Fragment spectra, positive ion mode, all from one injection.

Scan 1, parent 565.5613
{112.895, 6}; {133.084, 6}; {141.099, 4}; {155.079, 4}; {169.094, 4}; {202.088, 5}; {221.018, 5}; {235.059, 12}; {239.107, 3}; {266.104, 5};
{281.291, 13}; {282.276, 100} = C18H36NO+; {283.280, 20}; {309.322, 6}; {310.308, 100} = C20H40NO+; {311.310, 13}; {343.125, 5}; {357.143, 8}; {532.204, 3}; {559.512, 12};
{560.515, 5}; {561.386, 3}
[M+H]+ of C36H72N2O2; a weak lead is N-[2-(hexadecanoylamino)ethyl]octadecanamide, CCCCCCCCCCCCCCCCCC(=O)NCCNC(=O)CCCCCCCCCCCCCCC or something close to it. This scan alone may not settle the call. Confidence 0.69. It comes off at 22.5 min. Energy setting: 43.
Structure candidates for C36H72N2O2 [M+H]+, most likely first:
N-[2-(hexadecanoylamino)ethyl]octadecanamide, CCCCCCCCCCCCCCCCCC(=O)NCCNC(=O)CCCCCCCCCCCCCCC, p=69%
other, p=31%

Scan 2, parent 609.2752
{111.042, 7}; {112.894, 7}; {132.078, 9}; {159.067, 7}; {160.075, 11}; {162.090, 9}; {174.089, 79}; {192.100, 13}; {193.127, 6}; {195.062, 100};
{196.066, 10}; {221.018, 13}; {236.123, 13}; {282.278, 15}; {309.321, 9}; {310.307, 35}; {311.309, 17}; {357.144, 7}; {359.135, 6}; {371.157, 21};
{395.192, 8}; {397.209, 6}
Composition C33H41N2O9+; not identified further. It comes off at 22.5 min. Energy setting: 46.

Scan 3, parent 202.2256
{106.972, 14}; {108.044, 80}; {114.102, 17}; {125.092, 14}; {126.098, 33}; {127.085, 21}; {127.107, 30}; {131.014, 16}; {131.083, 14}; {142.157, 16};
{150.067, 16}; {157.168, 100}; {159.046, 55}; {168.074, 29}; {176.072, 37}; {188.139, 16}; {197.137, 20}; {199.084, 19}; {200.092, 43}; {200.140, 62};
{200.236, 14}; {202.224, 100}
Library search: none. No confident formula. Neutral losses: C2H7N to 157.168. Small ions: 157.168 C9H21N2+, 142.157 C9H20N+. It comes off at 22.5 min. Energy setting: 14.

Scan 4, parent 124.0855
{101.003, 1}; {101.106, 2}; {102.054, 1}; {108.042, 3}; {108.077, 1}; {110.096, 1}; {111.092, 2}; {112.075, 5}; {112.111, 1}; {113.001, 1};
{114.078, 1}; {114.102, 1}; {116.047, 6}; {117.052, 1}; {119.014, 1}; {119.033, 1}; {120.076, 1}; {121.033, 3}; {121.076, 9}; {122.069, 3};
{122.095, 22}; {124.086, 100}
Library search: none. No confident formula. Small ions: 122.069 C6H8N3+. It comes off at 22.5 min. Energy setting: 7.

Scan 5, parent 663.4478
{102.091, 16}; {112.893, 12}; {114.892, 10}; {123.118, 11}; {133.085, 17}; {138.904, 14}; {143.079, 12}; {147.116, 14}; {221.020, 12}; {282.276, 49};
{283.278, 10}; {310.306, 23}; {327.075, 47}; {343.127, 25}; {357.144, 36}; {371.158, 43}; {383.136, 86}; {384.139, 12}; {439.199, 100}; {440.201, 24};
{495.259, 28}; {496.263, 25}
[M+H]+ of C42H63O4P; a weak lead is Tris(2,4-di-tert-butylphenyl)phosphate, CC(C)(C)c1ccc(OP(=O)(Oc2ccc(C(C)(C)C)cc2C(C)(C)C)Oc2ccc(C(C)(C)C)cc2C(C)(C)C)c(C(C)(C)C)c1 or something close to it. It comes off at 22.6 min. Energy setting: 51.

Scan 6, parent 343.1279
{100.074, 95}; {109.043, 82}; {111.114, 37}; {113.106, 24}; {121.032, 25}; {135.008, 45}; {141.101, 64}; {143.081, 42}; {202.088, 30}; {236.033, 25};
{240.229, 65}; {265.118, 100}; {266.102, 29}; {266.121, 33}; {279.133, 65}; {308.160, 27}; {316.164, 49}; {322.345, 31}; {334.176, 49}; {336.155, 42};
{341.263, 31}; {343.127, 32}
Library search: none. No confident formula. Small ions: 113.106 C6H13N2+. It comes off at 22.6 min. Energy setting: 25.

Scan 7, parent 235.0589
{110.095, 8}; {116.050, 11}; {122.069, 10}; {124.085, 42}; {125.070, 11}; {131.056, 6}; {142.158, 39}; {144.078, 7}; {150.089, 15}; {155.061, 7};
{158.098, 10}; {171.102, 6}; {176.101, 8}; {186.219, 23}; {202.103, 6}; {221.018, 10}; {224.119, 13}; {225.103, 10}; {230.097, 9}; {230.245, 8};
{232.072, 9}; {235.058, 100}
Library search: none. No confident formula. Small ions: 124.085 C6H10N3+. It comes off at 22.6 min. Energy setting: 16.

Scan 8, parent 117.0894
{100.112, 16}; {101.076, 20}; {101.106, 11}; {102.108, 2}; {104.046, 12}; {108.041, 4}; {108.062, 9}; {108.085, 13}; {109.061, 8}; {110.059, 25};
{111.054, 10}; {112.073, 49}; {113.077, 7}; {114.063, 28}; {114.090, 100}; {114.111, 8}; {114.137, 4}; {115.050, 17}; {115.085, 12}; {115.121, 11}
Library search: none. No confident formula. It comes off at 22.6 min. Energy setting: 6.9.

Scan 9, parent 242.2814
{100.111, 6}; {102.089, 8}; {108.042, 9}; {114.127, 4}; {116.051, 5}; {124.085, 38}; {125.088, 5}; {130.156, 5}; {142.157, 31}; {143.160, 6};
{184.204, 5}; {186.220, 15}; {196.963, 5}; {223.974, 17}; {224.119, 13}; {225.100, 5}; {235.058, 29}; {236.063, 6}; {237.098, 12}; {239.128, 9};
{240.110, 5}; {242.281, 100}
Best ion formula, uncertain: C16H36N+. It comes off at 22.6 min. Energy setting: 17.

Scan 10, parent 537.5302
{100.074, 4}; {102.090, 5} = C5H12NO+; {103.036, 3}; {112.044, 3}; {112.894, 4}; {143.080, 3}; {147.063, 3}; {281.293, 12} = C18H37N2+; {282.276, 100} = C18H36NO+; {283.279, 18};
{284.284, 2}; {357.141, 2}; {371.158, 4}; {531.379, 2}
[M+H]+ of C34H68N2O2; a weak lead is N-[2-(hexadecanoylamino)ethyl]hexadecanamide, CCCCCCCCCCCCCCCC(=O)NCCNC(=O)CCCCCCCCCCCCCCC or something close to it. Class: Fatty Acyls. This scan alone may not settle the call. Confidence 0.61. It comes off at 22.6 min. Energy setting: 41.
Structure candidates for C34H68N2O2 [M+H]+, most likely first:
N-[2-(hexadecanoylamino)ethyl]hexadecanamide, CCCCCCCCCCCCCCCC(=O)NCCNC(=O)CCCCCCCCCCCCCCC, p=61%
2-hexyl-N-[2-(2-hexyldecanoylamino)ethyl]decanamide, CCCCCCCCC(CCCCCC)C(=O)NCCNC(=O)C(CCCCCC)CCCCCCCC, p=3%
other, p=36%

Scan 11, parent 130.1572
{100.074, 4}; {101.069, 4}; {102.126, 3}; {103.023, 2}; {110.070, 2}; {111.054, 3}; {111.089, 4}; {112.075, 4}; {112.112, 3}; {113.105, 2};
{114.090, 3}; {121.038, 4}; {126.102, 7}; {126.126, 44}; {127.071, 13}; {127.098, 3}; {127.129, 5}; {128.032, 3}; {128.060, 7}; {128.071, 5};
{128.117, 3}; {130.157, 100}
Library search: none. No confident formula. Small ions: 102.126 C6H16N+. It comes off at 22.6 min. Energy setting: 8.

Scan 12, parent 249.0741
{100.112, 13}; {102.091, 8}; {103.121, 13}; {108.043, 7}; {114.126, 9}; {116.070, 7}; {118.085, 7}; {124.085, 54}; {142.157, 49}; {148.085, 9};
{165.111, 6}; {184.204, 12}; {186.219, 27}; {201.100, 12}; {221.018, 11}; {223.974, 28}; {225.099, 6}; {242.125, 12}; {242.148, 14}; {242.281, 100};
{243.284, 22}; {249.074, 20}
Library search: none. No confident formula. Small ions: 124.085 C6H10N3+, 118.085 C5H12NO2+, 116.070 C5H10NO2+, 100.112 C6H14N+. It comes off at 22.6 min. Energy setting: 17.

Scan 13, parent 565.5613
{112.894, 13}; {114.891, 9}; {133.083, 12}; {141.101, 5} = C7H13N2O+; {221.018, 7}; {235.056, 11}; {236.059, 4}; {280.122, 4}; {281.292, 11} = C18H37N2+; {282.276, 100} = C18H36NO+;
{283.278, 23}; {296.293, 4}; {307.164, 4}; {309.323, 15} = C20H41N2+; {310.307, 93} = C20H40NO+; {311.309, 16}; {343.126, 5}; {357.142, 8}; {448.764, 4}; {559.511, 10};
{560.516, 4}; {561.395, 4}
[M+H]+ of C36H72N2O2; a weak lead is N-[2-(hexadecanoylamino)ethyl]octadecanamide, CCCCCCCCCCCCCCCCCC(=O)NCCNC(=O)CCCCCCCCCCCCCCC or something close to it. Class: Fatty Acyls. Confidence 0.64. It comes off at 22.6 min. Energy setting: 43.
Structure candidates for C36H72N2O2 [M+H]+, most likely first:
N-[2-(hexadecanoylamino)ethyl]octadecanamide, CCCCCCCCCCCCCCCCCC(=O)NCCNC(=O)CCCCCCCCCCCCCCC, p=64%
other, p=36%

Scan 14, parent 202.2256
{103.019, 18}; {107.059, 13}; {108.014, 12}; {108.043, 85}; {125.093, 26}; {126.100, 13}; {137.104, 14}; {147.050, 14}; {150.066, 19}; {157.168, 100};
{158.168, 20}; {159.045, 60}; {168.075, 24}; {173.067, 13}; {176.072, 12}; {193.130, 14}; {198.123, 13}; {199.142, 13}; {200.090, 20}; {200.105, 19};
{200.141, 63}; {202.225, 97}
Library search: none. No confident formula. Neutral losses: C2H7N to 157.168. It comes off at 22.7 min. Energy setting: 14.

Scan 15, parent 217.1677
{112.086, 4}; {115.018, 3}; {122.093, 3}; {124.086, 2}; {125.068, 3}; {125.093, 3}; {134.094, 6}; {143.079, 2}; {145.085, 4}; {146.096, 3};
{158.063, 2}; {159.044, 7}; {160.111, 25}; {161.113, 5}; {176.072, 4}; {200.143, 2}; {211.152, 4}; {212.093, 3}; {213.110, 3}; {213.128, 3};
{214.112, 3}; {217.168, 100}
Best ion formula, uncertain: C14H21N2+. The call may need more than this one scan. It comes off at 22.7 min. Energy setting: 15.

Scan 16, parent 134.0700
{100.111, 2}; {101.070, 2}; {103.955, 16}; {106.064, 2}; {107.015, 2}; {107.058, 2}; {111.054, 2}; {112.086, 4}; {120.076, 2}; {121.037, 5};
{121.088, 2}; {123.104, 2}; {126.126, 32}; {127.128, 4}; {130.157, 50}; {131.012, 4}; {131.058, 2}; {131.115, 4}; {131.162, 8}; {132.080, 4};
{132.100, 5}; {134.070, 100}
Best ion formula, uncertain: C7H8N3+. The call may need more than this one scan. It comes off at 22.7 min. Energy setting: 8.

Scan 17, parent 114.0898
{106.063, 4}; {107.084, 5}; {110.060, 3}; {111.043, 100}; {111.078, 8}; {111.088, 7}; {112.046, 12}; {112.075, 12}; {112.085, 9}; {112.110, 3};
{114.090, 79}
Best ion formula, uncertain: C6H12NO+. Possibly formed in the source. Some main peaks are unassigned, so the spectrum may be mixed. It comes off at 22.7 min. Energy setting: 7.

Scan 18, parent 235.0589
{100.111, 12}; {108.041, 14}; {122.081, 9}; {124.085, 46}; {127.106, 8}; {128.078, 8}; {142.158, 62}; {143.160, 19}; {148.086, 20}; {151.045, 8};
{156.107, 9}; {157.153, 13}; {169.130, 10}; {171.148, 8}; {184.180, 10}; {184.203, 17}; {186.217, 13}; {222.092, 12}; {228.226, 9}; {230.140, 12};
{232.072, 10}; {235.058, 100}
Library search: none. No confident formula. It comes off at 22.8 min. Energy setting: 16.

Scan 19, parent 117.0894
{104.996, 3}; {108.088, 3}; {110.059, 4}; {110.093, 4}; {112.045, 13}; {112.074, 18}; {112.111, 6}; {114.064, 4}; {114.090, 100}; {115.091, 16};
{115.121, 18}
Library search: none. No confident formula. It comes off at 22.8 min. Energy setting: 6.9.

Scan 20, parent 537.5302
{102.089, 2}; {112.894, 4}; {114.892, 4}; {116.888, 2}; {119.083, 2}; {133.084, 4}; {138.904, 2}; {141.100, 4}; {147.063, 3}; {169.094, 2};
{198.122, 3}; {221.020, 3}; {281.291, 16} = C18H37N2+; {282.277, 100} = C18H36NO+; {283.279, 29}; {284.281, 3}; {357.141, 3}; {494.679, 2}; {531.383, 2}
[M+H]+ of C34H68N2O2; a weak lead is N-[2-(hexadecanoylamino)ethyl]hexadecanamide, CCCCCCCCCCCCCCCC(=O)NCCNC(=O)CCCCCCCCCCCCCCC or something close to it. Class: Fatty Acyls. This scan alone may not settle the call. Confidence 0.61. It comes off at 22.8 min. Energy setting: 41.
Structure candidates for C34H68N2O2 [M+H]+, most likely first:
N-[2-(hexadecanoylamino)ethyl]hexadecanamide, CCCCCCCCCCCCCCCC(=O)NCCNC(=O)CCCCCCCCCCCCCCC, p=61%
2-hexyl-N-[2-(2-hexyldecanoylamino)ethyl]decanamide, CCCCCCCCC(CCCCCC)C(=O)NCCNC(=O)C(CCCCCC)CCCCCCCC, p=3%
other, p=36%

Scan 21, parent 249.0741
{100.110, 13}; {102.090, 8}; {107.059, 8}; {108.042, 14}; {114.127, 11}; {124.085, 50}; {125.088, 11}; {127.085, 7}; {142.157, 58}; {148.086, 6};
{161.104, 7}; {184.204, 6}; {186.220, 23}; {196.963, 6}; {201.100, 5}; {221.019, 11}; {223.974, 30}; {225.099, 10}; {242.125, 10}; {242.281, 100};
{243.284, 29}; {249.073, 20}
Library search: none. No confident formula. Small ions: 124.085 C6H10N3+, 107.059 C6H7N2+. It comes off at 22.8 min. Energy setting: 17.

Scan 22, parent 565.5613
{100.074, 3}; {112.894, 6}; {114.891, 7}; {123.114, 3}; {133.085, 6}; {149.130, 3}; {167.126, 3}; {221.019, 13}; {235.057, 9}; {256.818, 3};
{281.291, 6}; {282.276, 100} = C18H36NO+; {283.279, 21}; {284.294, 3}; {309.324, 5} = C20H41N2+; {310.308, 75} = C20H40NO+; {311.312, 11}; {343.127, 9}; {550.623, 4}; {559.512, 12};
{560.510, 6}; {561.391, 3}
[M+H]+ of C36H72N2O2; a weak lead is N-[2-(hexadecanoylamino)ethyl]octadecanamide, CCCCCCCCCCCCCCCCCC(=O)NCCNC(=O)CCCCCCCCCCCCCCC or something close to it. This scan alone may not settle the call. Confidence 0.69. It comes off at 22.8 min. Energy setting: 43.
Structure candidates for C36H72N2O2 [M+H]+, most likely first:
N-[2-(hexadecanoylamino)ethyl]octadecanamide, CCCCCCCCCCCCCCCCCC(=O)NCCNC(=O)CCCCCCCCCCCCCCC, p=69%
other, p=31%

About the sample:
Sample origin: Homo sapiens
MS platform: Agilent 6550 QTOF
Method: HILIC positive mode
Material: follicular fluid
Sample: sample source: Follicular fluid; fertility status: Control
Dataset: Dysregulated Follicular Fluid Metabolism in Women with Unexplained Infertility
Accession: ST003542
